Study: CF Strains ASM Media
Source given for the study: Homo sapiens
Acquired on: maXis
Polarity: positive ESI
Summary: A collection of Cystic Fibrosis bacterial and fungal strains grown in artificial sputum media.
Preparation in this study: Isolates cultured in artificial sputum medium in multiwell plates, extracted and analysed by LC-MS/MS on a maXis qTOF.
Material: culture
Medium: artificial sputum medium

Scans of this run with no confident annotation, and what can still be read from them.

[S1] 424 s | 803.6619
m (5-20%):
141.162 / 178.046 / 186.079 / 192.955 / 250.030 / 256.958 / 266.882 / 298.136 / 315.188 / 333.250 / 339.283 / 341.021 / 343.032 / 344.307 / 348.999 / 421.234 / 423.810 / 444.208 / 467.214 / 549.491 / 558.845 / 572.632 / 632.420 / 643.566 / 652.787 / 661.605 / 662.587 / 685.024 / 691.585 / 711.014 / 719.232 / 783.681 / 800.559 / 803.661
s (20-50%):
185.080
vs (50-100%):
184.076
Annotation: Tentatively the lipid SM 40:1;O3 (C45H91N2O7P, [M+H]+). This scan alone may not settle the call.

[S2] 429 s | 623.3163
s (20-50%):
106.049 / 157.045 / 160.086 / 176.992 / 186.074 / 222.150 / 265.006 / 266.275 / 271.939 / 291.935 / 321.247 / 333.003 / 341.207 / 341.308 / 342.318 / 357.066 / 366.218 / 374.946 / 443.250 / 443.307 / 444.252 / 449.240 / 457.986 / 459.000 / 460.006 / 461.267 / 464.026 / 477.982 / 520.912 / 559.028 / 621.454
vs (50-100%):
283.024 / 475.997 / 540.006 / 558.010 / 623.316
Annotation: Losses from the precursor: C6H10O5 to 461.267, C6H12O6 to 443.250. Tentative composition C27H53NaO12P+. Another ion of the same compound would help confirm this.

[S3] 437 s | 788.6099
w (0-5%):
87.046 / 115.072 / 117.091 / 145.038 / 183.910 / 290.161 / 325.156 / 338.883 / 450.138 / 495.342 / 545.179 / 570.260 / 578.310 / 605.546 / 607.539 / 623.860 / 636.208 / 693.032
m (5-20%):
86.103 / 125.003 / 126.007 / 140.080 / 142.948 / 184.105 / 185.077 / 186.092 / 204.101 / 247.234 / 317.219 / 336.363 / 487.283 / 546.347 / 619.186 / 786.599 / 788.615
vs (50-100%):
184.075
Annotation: Tentatively the lipid PC 36:1 (C44H86NO8P, [M+H]+). This scan alone may not settle the call.

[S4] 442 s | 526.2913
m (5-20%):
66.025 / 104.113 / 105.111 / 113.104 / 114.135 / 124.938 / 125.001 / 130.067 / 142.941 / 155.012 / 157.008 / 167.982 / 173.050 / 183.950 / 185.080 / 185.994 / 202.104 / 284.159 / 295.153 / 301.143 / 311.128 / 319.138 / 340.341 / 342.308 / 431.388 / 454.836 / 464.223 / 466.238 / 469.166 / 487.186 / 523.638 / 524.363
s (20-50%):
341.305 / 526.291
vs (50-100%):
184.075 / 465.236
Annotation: Tentative composition C27H45NO7P+. The call may need more than this one scan.

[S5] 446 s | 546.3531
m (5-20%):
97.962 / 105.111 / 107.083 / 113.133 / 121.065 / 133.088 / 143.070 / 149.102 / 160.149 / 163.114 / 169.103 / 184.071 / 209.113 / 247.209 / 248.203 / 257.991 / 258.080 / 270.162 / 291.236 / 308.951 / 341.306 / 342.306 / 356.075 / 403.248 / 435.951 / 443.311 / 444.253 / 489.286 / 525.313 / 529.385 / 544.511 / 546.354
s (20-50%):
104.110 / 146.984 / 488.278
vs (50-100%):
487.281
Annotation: Losses from the precursor: C3H9N to 487.281. Fragment formulas: 488.278 C22H44NNaO7P+, 487.281 C23H45NaO7P+, 146.984 C4H4O4P+. Likely the lipid PC O-18:0 (C26H54NO7P, [M+Na]+).

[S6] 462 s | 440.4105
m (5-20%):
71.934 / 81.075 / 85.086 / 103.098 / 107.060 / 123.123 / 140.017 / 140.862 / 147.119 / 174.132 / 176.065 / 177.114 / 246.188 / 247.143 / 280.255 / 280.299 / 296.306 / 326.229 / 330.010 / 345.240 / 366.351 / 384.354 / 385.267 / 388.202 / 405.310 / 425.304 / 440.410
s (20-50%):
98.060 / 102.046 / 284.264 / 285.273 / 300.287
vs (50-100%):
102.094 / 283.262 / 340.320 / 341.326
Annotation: Tentative composition C27H54NO3+. This scan alone may not settle the call.

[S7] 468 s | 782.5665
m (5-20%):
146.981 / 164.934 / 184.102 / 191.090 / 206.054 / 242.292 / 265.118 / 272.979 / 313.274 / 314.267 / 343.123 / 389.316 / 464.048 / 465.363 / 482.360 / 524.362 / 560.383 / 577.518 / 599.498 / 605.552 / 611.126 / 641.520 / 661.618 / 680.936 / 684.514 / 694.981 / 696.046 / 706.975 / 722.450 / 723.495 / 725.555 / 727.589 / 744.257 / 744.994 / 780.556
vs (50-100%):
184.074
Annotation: Assigned ions: 661.618 C43H81O4+, 184.074 C5H15NO4P+. Likely the lipid PC 36:4 (C44H80NO8P, [M+H]+).

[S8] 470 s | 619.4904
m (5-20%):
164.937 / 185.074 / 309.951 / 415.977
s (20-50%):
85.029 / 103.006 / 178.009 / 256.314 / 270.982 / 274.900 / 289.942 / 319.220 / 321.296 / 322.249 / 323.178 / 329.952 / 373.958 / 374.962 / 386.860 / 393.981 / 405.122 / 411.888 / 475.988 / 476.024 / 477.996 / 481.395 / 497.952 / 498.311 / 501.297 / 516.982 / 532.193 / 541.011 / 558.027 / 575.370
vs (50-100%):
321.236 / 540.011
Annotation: Tentative composition C36H68NaO6+. This scan alone may not settle the call. Much of the strong signal is not assigned to this ion.

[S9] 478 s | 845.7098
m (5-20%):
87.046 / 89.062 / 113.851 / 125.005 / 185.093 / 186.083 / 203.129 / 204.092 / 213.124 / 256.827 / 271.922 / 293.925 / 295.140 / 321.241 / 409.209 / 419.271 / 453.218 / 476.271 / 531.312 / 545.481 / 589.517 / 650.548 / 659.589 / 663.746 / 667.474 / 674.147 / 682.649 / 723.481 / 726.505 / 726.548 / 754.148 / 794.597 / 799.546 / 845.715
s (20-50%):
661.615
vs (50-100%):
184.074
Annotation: Main product ions: 682.649 C46H84NO2+, 663.746 C45H95N2+, 650.548 C36H77NO6P+, 295.140 C11H24N2O5P+, 203.129 C10H19O4+, 184.074 C5H15NO4P+. Tentatively the lipid PC O-40:2 (C48H94NO7P, [M+NH4]+).

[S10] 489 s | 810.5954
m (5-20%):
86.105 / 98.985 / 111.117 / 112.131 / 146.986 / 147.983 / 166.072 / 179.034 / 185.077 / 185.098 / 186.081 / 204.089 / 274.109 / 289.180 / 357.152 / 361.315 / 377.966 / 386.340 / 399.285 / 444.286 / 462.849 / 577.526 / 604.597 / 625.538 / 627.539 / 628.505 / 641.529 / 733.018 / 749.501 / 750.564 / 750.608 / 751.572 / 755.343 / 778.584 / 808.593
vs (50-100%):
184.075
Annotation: Fragment formulas: 386.340 C26H44NO+, 289.180 C18H25O3+, 98.985 H4O4P+. Likely the lipid PC 38:4 (C46H84NO8P, [M+H]+).

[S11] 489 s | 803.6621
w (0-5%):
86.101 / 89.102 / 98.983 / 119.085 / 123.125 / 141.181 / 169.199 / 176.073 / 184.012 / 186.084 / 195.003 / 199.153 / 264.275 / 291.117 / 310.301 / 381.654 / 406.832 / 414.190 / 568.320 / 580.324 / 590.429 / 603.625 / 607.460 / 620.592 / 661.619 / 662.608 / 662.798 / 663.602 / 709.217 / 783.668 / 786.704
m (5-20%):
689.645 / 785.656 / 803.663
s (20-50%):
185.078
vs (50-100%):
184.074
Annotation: Main product ions: 785.656 C45H90N2O6P+, 98.983 H4O4P+. Tentative composition C45H92N2O7P+.

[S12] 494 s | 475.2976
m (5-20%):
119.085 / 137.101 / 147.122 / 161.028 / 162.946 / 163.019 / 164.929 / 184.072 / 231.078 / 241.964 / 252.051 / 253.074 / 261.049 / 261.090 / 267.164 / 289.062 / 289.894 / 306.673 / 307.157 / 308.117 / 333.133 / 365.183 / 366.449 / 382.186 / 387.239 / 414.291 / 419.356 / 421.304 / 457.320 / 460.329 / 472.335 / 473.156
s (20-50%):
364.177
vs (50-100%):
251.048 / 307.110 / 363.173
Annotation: C28H44O4P+; most likely C28H43O4P as [M+H]+. No structure assigned.
Structure candidates for C28H43O4P [M+H]+, most likely first: CC(C)(C)CC(C)(C)c1ccc(OP(=O)(O)Oc2ccc(C(C)(C)CC(C)(C)C)cc2)cc1 (0.29); bis(4-tert-butylphenyl) 2-ethylhexyl phosphate, CCCCC(CC)COP(=O)(Oc1ccc(C(C)(C)C)cc1)Oc1ccc(C(C)(C)C)cc1 (0.24); bis(2,4-ditert-butylphenyl) hydrogen phosphate, CC(C)(C)c1ccc(OP(=O)(O)Oc2ccc(C(C)(C)C)cc2C(C)(C)C)c(C(C)(C)C)c1 (0.07); bis(4-octylphenyl) hydrogen phosphate, CCCCCCCCc1ccc(OP(=O)(O)Oc2ccc(CCCCCCCC)cc2)cc1 (0.03); none of these (0.37)

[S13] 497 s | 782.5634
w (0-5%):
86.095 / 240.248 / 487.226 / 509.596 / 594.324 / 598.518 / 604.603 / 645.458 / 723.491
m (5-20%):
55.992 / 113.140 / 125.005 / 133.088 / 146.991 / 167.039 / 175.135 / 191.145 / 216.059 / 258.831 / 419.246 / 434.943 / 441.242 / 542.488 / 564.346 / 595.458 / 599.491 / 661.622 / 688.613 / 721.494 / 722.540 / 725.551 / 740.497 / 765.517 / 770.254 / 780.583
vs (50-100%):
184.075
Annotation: C44H81NO8P+; most likely C44H82NO9P as [M+H-H2O]+. No structure assigned. This scan alone may not settle the call.

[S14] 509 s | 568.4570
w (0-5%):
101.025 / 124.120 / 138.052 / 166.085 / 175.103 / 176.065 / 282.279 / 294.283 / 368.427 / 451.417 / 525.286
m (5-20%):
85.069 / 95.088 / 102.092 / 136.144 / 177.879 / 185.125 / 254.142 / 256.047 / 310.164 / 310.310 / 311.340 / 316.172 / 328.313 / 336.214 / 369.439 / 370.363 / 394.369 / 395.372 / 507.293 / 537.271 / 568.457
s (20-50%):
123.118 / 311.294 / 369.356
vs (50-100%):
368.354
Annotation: Assigned ions: 394.369 C25H48NO2+, 368.354 C23H46NO2+, 311.294 C20H39O2+, 310.164 C16H24NO5+, 123.118 C9H15+, 102.092 C5H12NO+. C33H62NO6+; most likely C33H61NO6 as [M+H]+. No structure assigned.
Structure candidates for C33H61NO6 [M+H]+, most likely first: CCCCCCCCCCCCCCCCCC(=O)OCCN1C(C)(C)CC(OC(=O)CCC(=O)O)CC1(C)C (in silico) (0.22); none of these (0.78)

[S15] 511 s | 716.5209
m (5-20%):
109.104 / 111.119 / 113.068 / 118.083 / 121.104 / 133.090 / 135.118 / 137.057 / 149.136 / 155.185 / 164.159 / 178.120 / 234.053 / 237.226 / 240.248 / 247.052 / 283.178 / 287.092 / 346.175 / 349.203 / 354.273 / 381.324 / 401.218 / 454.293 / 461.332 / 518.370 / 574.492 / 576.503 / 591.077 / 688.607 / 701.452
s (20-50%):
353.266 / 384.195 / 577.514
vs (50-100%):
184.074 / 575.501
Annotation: Losses from the precursor: C2H8NO4P to 575.501. Assigned ions: 575.501 C37H67O4+, 353.266 C21H37O4+, 234.053 C8H13NO5P+, 184.074 C5H15NO4P+. Tentative composition C39H75NO8P+.

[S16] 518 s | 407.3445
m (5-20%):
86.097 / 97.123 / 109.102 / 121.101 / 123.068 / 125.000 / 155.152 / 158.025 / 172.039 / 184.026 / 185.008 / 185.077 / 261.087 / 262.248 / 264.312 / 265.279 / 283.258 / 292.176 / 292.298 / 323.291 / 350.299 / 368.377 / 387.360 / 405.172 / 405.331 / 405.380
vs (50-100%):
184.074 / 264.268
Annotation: Low-mass fragments fit 121.101 C9H13+, 109.102 C8H13+, 86.097 C5H12N+.
